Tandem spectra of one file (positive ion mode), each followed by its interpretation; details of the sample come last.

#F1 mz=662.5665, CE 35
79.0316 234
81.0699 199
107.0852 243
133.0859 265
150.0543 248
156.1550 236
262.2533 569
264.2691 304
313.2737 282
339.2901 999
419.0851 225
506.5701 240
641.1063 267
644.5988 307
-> Low-mass fragments fit 107.0852 C8H11+, 81.0699 C6H9+. Formula: undetermined. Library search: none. Eluted at 9.0 min.

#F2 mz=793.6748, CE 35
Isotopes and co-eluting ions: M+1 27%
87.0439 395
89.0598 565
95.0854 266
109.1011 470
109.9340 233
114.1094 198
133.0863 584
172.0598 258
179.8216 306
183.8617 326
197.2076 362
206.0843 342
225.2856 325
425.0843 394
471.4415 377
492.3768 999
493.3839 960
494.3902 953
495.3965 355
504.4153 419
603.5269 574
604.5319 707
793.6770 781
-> Low-mass fragments fit 109.1011 C8H13+, 95.0854 C7H11+, 89.0598 C4H9O2+, 87.0439 C4H7O2+. Formula: undetermined. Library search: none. Eluted at 9.0 min.

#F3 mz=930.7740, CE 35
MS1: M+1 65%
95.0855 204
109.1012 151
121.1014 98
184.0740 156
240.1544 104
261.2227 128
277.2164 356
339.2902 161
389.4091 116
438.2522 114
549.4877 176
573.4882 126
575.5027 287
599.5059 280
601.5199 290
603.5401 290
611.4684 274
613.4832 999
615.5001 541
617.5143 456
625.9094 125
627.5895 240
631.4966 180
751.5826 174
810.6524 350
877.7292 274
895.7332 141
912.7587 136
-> Ion formula probably C57H104NO8+. Eluted at 9.0 min.
Assigned peaks: 877.7292 C57H97O6+ (loss of 2 H2O + NH3); 617.5143 C39H69O5+; 615.5001 C39H67O5+; 613.4832 C39H65O5+; 601.5199 C39H69O4+; 599.5059 C39H67O4+; 575.5027 C37H67O4+; 573.4882 C37H65O4+; 549.4877 C35H65O4+; 339.2902 C21H39O3+; 277.2164 C18H29O2+; 184.0740 C9H12O4+•; 121.1014 C9H13+; 109.1012 C8H13+; 95.0855 C7H11+

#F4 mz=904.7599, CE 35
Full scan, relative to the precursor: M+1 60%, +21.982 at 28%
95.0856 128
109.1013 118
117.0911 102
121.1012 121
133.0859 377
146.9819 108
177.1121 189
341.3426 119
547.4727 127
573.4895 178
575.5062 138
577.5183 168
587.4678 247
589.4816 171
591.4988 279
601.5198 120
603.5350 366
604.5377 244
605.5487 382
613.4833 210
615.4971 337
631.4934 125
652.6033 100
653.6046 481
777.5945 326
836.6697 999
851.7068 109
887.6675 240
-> Ion formula probably C55H102NO8+. A better scan would help confirm this. Confidence 0.88. Eluted at 9.0 min.
Assigned peaks: 652.6033 C44H78NO2+; 631.4934 C39H67O6+; 615.4971 C39H67O5+; 605.5487 C39H73O4+; 603.5350 C39H71O4+; 601.5198 C39H69O4+; 591.4988 C37H67O5+; 589.4816 C37H65O5+; 587.4678 C37H63O5+; 577.5183 C37H69O4+; 573.4895 C37H65O4+; 547.4727 C35H63O4+; 341.3426 C22H45O2+; 121.1012 C9H13+; 117.0911 C6H13O2+; 109.1013 C8H13+; 95.0856 C7H11+

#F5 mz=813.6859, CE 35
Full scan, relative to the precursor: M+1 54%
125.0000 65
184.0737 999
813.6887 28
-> Likely the lipid SM 42:2;O2 (C47H93N2O6P, [M+H]+). Confidence 0.89. Eluted at 9.0 min.
Assigned peaks: 813.6887 C47H94N2O6P+ precursor; 184.0737 C5H15NO4P+; 125.0000 C2H6O4P+

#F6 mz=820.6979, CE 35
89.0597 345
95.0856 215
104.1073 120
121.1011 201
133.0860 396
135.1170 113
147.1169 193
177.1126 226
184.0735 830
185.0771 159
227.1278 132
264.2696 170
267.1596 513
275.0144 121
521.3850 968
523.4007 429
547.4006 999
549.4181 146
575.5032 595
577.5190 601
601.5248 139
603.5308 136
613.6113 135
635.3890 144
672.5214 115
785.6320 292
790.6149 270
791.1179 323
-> Low-mass fragments fit 147.1169 C11H15+, 135.1170 C10H15+, 121.1011 C9H13+, 104.1073 C5H14NO+, 95.0856 C7H11+, 89.0597 C4H9O2+. Formula: undetermined. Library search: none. The spectrum may be mixed. Eluted at 9.0 min.

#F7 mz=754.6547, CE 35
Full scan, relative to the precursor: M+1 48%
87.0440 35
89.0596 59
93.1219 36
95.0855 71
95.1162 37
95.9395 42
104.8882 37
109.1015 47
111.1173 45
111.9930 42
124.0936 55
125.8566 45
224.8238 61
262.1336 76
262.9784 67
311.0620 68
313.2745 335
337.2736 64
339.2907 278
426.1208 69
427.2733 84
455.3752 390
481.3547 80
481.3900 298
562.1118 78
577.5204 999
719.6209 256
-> Ion formula probably C45H88NO7+. Eluted at 9.0 min.
Assigned peaks: 719.6209 C45H83O6+ (loss of H2O + NH3); 577.5204 C37H69O4+ (loss of C8H19NO3); 481.3900 C29H53O5+; 339.2907 C21H39O3+; 337.2736 C21H37O3+; 313.2745 C19H37O3+; 111.1173 C8H15+; 109.1015 C8H13+; 95.0855 C7H11+

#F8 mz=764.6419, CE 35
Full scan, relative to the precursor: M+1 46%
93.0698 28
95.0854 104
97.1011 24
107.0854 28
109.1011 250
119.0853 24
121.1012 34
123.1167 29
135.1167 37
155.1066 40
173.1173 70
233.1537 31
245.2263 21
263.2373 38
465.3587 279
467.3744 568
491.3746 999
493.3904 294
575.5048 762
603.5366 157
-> Ion C46H86NO7+, likely [M+NH4]+ of C46H82O7; structure open. Confidence 0.95. Eluted at 9.0 min.
Assigned peaks: 603.5366 C39H71O4+ (loss of C7H15NO3); 575.5048 C37H67O4+ (loss of C9H19NO3); 493.3904 C30H53O5+; 491.3746 C30H51O5+; 467.3744 C28H51O5+; 465.3587 C28H49O5+; 173.1173 C9H17O3+; 109.1011 C8H13+; 95.0854 C7H11+

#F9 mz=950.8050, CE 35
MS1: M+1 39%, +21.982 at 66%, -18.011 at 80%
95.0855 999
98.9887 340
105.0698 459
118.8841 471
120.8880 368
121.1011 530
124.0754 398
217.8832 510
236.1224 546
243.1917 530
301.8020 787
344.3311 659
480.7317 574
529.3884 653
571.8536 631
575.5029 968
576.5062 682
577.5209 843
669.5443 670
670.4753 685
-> Ion formula probably C57H108NO9+. A better scan would help confirm this. Much of the strong signal is not assigned to this ion. Eluted at 9.0 min.

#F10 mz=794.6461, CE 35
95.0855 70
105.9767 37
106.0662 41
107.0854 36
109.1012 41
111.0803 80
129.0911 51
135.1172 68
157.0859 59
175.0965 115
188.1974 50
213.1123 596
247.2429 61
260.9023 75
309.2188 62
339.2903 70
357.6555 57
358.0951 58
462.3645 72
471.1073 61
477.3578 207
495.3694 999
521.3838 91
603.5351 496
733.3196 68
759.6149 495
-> Low-mass fragments fit 157.0859 C8H13O3+, 135.1172 C10H15+, 129.0911 C7H13O2+, 111.0803 C7H11O+, 95.0855 C7H11+. Formula: undetermined. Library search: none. Eluted at 9.0 min.

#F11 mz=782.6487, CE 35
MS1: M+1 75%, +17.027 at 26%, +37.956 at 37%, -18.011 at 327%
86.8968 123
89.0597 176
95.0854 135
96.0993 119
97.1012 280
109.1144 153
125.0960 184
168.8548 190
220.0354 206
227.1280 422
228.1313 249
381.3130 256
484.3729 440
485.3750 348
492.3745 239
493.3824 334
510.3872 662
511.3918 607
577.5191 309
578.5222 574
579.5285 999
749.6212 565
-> Ion formula probably C46H88NO8+. Eluted at 9.0 min.

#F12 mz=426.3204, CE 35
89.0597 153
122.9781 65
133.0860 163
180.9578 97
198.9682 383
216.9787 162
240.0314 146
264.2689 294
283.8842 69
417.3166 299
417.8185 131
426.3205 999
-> Ion formula probably C24H44NO5+. A better scan would help confirm this. Eluted at 9.0 min.

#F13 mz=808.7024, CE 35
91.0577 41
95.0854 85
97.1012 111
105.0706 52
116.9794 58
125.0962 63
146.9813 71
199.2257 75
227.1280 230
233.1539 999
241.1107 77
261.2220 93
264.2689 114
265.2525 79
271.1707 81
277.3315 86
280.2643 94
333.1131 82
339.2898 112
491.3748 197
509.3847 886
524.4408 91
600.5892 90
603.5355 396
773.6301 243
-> Ion formula probably C49H94NO7+. The spectrum may be mixed. Eluted at 9.0 min.
Assigned peaks: 603.5355 C39H71O4+; 509.3847 C30H53O6+; 339.2898 C21H39O3+; 280.2643 C18H34NO+; 265.2525 C18H33O+; 264.2689 C18H34N+; 261.2220 C18H29O+; 233.1539 C15H21O2+; 227.1280 C12H19O4+; 125.0962 C8H13O+; 105.0706 C8H9+; 97.1012 C7H13+; 95.0854 C7H11+

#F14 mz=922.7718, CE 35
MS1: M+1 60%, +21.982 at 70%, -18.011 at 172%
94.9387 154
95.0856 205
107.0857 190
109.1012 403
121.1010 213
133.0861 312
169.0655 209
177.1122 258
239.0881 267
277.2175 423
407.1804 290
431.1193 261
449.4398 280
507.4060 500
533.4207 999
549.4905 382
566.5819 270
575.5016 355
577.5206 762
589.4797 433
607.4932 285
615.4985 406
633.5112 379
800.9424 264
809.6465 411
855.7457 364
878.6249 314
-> Ion C55H104NO9+, likely [M+NH4]+ of C55H100O9; structure open. A better scan would help confirm this. Confidence 0.76. Eluted at 9.0 min.
Assigned peaks: 633.5112 C39H69O6+; 607.4932 C37H67O6+; 577.5206 C37H69O4+; 575.5016 C37H67O4+; 533.4207 C33H57O5+; 507.4060 C31H55O5+; 169.0655 C12H9O+; 121.1010 C9H13+; 109.1012 C8H13+; 107.0857 C8H11+; 95.0856 C7H11+

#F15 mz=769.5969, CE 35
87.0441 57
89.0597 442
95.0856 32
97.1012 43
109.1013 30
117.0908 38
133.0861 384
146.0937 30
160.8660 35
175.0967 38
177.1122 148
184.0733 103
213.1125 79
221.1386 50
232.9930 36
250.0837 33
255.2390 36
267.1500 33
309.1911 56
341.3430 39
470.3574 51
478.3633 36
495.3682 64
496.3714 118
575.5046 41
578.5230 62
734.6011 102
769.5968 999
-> Ion formula probably C46H82NaO7+. The spectrum may be mixed. Eluted at 9.1 min.
Assigned peaks: 769.5968 C46H82NaO7+ precursor; 575.5046 C37H67O4+ (loss of C9H15NaO3); 495.3682 C29H51O6+; 309.1911 C14H29O7+; 213.1125 C11H17O4+; 184.0733 C9H12O4+•; 175.0967 C8H15O4+; 117.0908 C6H13O2+; 109.1013 C8H13+; 97.1012 C7H13+; 95.0856 C7H11+; 87.0441 C4H7O2+

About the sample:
Species: Homo sapiens
Acquired on: Obitrap ID-X Tribrid
Clinical group: deceased body donor
Time: 2-10 days (fresh, pre-placement)
Decomposition stage: Fresh
Method: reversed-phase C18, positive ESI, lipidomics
Material: tibial bone
Title: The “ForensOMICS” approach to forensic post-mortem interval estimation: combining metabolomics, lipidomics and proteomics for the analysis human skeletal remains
